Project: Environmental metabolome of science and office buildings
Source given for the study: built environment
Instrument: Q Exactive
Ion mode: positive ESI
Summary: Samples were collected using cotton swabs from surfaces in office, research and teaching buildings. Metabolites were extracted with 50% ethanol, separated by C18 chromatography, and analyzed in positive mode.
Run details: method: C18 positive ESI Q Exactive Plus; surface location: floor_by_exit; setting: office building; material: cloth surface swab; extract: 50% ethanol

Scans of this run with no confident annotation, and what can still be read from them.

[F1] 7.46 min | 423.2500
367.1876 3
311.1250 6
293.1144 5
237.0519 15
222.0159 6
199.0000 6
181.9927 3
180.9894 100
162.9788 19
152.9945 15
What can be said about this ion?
Likely dibutyl 2-dibutoxyphosphorylbutanedioate, CCCCOC(=O)CC(C(=O)OCCCC)P(=O)(OCCCC)OCCCC (C20H39O7P, [M+H]+). Estimated probability 0.75.
Annotated peaks: m/z 311.1250 C12H24O7P+; m/z 293.1144 C12H22O6P+; m/z 237.0519 C8H14O6P+; m/z 199.0000 C4H8O7P+; m/z 180.9894 C4H6O6P+; m/z 162.9788 C4H4O5P+; m/z 152.9945 C3H6O5P+
Candidates for C20H39O7P [M+H]+, with the chance of each: dibutyl 2-dibutoxyphosphorylbutanedioate, CCCCOC(=O)CC(C(=O)OCCCC)P(=O)(OCCCC)OCCCC (75%); something else (25%)

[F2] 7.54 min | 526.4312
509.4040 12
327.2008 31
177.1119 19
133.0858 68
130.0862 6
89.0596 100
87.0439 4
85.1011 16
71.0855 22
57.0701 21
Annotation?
Tentatively CCCCCCCCCCCCCOCCOCCOCCOCCOCCOCCOCCO or a related isomer (C27H56O8, [M+NH4]+). Class: Organooxygen compounds. Estimated probability 0.69.
Annotated peaks: m/z 509.4040 C27H57O8+ (NH3 lost); m/z 327.2008 C14H31O8+; m/z 85.1011 C6H13+; m/z 71.0855 C5H11+; m/z 57.0701 C4H9+
Candidates for C27H56O8 [M+NH4]+, with the chance of each: CCCCCCCCCCCCCOCCOCCOCCOCCOCCOCCOCCO (69%); CC(C)CCCCCCCCCCOCCOCCOCCOCCOCCOCCOCCO (4%); something else (27%)

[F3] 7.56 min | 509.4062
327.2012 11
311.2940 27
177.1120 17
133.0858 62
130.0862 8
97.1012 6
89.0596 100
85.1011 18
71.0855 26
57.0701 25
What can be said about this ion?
Best ion formula, uncertain: C27H57O8+. A better scan would help confirm this. Estimated probability 0.69.
Annotated peaks: m/z 327.2012 C14H31O8+; m/z 97.1012 C7H13+; m/z 85.1011 C6H13+; m/z 71.0855 C5H11+; m/z 57.0701 C4H9+
Candidates for C27H56O8 [M+H]+, with the chance of each: CCCCCCCCCCCCCOCCOCCOCCOCCOCCOCCOCCO (11%); CCCCCCCCCCCC(C)OCCOCCOCCOCCOCCOCCOCCO (in silico) (5%); CC(C)CCCCCCCCCCOCCOCCOCCOCCOCCOCCOCCO (3%); something else (81%)

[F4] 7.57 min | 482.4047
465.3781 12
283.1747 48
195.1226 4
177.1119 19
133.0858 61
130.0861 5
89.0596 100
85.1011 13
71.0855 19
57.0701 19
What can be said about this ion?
C25H56NO7+; most likely C25H52O7 as [M+NH4]+. No structure assigned. Class: Organooxygen compounds. Estimated probability 0.86.
Annotated peaks: m/z 465.3781 C25H53O7+ (NH3 lost); m/z 283.1747 C12H27O7+; m/z 85.1011 C6H13+; m/z 71.0855 C5H11+; m/z 57.0701 C4H9+
Candidates for C25H52O7 [M+NH4]+, with the chance of each: CCCCCCCCCCCCCOCCOCCOCCOCCOCCOCCO (27%); CCCCCCCCCCCC(C)OCCOCCOCCOCCOCCOCCO (in silico) (8%); something else (65%)

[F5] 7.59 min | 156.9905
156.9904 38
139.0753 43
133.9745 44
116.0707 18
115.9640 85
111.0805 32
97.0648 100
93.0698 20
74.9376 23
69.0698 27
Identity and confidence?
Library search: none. Formula: undetermined.

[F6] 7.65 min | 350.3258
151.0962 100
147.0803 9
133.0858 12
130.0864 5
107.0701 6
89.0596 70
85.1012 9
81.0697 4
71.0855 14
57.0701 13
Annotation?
Tentatively 2-[2-(2-tridecoxyethoxy)ethoxy]ethanol, CCCCCCCCCCCCCOCCOCCOCCO or a related isomer (C19H40O4, [M+NH4]+). Class: Organooxygen compounds. Estimated probability 0.57.
Annotated peaks: m/z 151.0962 C6H15O4+; m/z 107.0701 C4H11O3+; m/z 85.1012 C6H13+; m/z 71.0855 C5H11+; m/z 57.0701 C4H9+
Candidates for C19H40O4 [M+NH4]+, with the chance of each: 2-[2-(2-tridecoxyethoxy)ethoxy]ethanol, CCCCCCCCCCCCCOCCOCCOCCO (57%); 2-[2-[2-(11-methyldodecoxy)ethoxy]ethoxy]ethanol, CC(C)CCCCCCCCCCOCCOCCOCCO (7%); something else (36%)

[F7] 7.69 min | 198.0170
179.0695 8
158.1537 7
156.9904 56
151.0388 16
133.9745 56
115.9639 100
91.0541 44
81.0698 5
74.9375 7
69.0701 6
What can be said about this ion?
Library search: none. Formula: undetermined.

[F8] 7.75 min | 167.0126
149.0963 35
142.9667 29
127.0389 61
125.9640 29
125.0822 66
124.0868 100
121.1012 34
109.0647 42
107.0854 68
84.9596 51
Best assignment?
Reads as inorganic or metal-containing ion. A better scan would help confirm this. Estimated probability 0.78.
